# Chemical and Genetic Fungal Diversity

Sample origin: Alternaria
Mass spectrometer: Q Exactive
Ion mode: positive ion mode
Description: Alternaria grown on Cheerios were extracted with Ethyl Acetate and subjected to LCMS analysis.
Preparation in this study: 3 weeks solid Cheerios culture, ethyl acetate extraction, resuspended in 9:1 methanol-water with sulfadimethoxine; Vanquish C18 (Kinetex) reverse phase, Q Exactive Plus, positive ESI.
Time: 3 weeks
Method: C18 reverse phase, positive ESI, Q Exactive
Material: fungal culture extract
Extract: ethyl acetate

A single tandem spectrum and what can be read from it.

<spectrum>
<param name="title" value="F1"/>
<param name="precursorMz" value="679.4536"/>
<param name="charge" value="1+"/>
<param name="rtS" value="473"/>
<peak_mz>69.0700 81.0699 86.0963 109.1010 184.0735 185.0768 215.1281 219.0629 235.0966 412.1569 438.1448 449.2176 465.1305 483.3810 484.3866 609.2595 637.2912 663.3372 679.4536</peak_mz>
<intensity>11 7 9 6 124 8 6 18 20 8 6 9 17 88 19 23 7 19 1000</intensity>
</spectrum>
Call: By mass alone: 86.0963 C5H12N+, 81.0699 C6H9+, 69.0700 C5H9+.
